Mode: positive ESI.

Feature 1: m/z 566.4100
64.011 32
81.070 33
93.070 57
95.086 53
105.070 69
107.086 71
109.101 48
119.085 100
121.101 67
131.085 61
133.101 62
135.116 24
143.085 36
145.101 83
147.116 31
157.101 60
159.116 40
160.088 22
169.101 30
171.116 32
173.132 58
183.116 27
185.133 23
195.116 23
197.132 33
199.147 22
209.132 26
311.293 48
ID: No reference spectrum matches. No formula scored well. Fragments with one fitting formula: 173.132 C13H17+, 147.116 C11H15+, 133.101 C10H13+, 131.085 C10H11+, 119.085 C9H11+, 109.101 C8H13+, 107.086 C8H11+, 105.070 C8H9+, 95.086 C7H11+, 93.070 C7H9+, 81.070 C6H9+. It comes off at 9.0 min.

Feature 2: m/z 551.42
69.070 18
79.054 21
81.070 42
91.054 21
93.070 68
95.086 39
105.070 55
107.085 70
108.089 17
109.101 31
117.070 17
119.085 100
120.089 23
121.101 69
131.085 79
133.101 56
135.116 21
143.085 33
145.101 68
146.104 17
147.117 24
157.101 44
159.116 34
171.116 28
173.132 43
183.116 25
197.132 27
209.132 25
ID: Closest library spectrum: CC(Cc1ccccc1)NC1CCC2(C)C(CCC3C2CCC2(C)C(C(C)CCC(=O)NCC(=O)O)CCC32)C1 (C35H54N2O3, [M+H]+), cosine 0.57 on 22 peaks; too weak to name it. No formula scored well. Fragments with one fitting formula: 173.132 C13H17+, 147.117 C11H15+, 145.101 C11H13+, 143.085 C11H11+, 131.085 C10H11+, 119.085 C9H11+, 117.070 C9H9+, 109.101 C8H13+, 107.085 C8H11+, 105.070 C8H9+, 95.086 C7H11+, 93.070 C7H9+, 91.054 C7H7+, 81.070 C6H9+, 79.054 C6H7+, 69.070 C5H9+. Possible markers: 91.054 (benzyl or tropylium). It comes off at 9.0 min.

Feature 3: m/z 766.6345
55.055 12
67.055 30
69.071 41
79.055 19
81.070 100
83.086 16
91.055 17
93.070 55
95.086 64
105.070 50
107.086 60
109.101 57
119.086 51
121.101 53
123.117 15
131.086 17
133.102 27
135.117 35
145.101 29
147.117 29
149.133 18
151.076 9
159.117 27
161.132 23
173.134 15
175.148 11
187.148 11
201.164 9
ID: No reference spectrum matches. No formula scored well. Fragments with one fitting formula: 161.132 C12H17+, 159.117 C12H15+, 151.076 C9H11O2+, 149.133 C11H17+, 147.117 C11H15+, 145.101 C11H13+, 135.117 C10H15+, 133.102 C10H13+, 131.086 C10H11+, 123.117 C9H15+, 119.086 C9H11+, 109.101 C8H13+, 107.086 C8H11+, 105.070 C8H9+, 95.086 C7H11+, 93.070 C7H9+, 91.055 C7H7+, 83.086 C6H11+, 81.070 C6H9+, 79.055 C6H7+. Possible markers: 91.055 (benzyl or tropylium). It comes off at 9.0 min.

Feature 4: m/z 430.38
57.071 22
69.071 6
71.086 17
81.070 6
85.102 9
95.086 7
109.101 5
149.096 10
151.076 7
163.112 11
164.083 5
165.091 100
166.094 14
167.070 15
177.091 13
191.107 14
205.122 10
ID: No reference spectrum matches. No formula scored well. Fragments with one fitting formula: 163.112 C11H15O+, 151.076 C9H11O2+, 149.096 C10H13O+, 95.086 C7H11+, 85.102 C6H13+, 81.070 C6H9+. It comes off at 9.0 min.

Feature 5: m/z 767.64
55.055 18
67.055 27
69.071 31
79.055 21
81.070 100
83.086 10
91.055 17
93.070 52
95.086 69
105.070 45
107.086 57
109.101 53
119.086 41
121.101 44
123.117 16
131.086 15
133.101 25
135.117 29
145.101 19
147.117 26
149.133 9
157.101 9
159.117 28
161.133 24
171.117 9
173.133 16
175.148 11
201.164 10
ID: Ion formula probably C49H84NO5+. What was isolated is the M+1 isotope of that ion. It comes off at 9.0 min.

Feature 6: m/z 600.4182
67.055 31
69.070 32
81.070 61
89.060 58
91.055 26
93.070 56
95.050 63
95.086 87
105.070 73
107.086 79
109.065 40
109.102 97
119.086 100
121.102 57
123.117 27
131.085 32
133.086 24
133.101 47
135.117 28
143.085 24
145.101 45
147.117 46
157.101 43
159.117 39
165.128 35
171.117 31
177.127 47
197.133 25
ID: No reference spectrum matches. No formula scored well. Fragments with one fitting formula: 171.117 C13H15+, 165.128 C11H17O+, 159.117 C12H15+, 157.101 C12H13+, 147.117 C11H15+, 145.101 C11H13+, 143.085 C11H11+, 135.117 C10H15+, 133.101 C10H13+, 133.086 C6H13O3+, 131.085 C10H11+, 123.117 C9H15+, 119.086 C9H11+, 109.102 C8H13+, 109.065 C7H9O+, 107.086 C8H11+, 105.070 C8H9+, 95.086 C7H11+, 95.050 C6H7O+, 93.070 C7H9+, 91.055 C7H7+, 89.060 C4H9O2+, 81.070 C6H9+. Possible markers: 133.086 (polyethylene glycol unit), 91.055 (benzyl or tropylium), 89.060 (polyethylene glycol unit). It comes off at 9.0 min.

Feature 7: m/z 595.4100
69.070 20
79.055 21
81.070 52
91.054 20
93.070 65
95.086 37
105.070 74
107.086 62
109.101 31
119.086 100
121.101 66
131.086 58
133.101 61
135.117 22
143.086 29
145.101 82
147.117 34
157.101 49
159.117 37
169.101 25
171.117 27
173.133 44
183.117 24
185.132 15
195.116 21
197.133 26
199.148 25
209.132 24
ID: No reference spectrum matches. No formula scored well. Fragments with one fitting formula: 173.133 C13H17+, 171.117 C13H15+, 169.101 C13H13+, 159.117 C12H15+, 157.101 C12H13+, 147.117 C11H15+, 145.101 C11H13+, 143.086 C11H11+, 135.117 C10H15+, 133.101 C10H13+, 131.086 C10H11+, 119.086 C9H11+, 109.101 C8H13+, 107.086 C8H11+, 105.070 C8H9+, 95.086 C7H11+, 93.070 C7H9+, 91.054 C7H7+, 81.070 C6H9+, 79.055 C6H7+. Possible markers: 91.054 (benzyl or tropylium). It comes off at 9.0 min.

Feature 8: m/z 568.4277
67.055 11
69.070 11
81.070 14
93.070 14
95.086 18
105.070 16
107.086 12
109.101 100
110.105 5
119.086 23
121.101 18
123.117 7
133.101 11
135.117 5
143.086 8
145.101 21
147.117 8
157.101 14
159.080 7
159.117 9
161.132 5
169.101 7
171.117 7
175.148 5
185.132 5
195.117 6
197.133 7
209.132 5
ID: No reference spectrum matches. No formula scored well. Fragments with one fitting formula: 171.117 C13H15+, 169.101 C13H13+, 161.132 C12H17+, 159.117 C12H15+, 157.101 C12H13+, 147.117 C11H15+, 145.101 C11H13+, 143.086 C11H11+, 135.117 C10H15+, 133.101 C10H13+, 123.117 C9H15+, 119.086 C9H11+, 109.101 C8H13+, 107.086 C8H11+, 105.070 C8H9+, 95.086 C7H11+, 93.070 C7H9+, 81.070 C6H9+. It comes off at 9.1 min.

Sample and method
Organism: Euphorbiaceae
Mass spectrometer: Q-Exactive Plus
Study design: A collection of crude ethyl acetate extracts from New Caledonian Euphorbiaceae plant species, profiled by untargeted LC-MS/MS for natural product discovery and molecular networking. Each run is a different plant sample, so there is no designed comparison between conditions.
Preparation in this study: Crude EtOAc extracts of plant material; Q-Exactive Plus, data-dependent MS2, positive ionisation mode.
Material: plant crude extract
Extract: ethyl acetate
Setting: New Caledonia
Method: Q-Exactive Plus, ddMS2, positive mode
Dataset: New Caledonian Euphorbiaceae part1
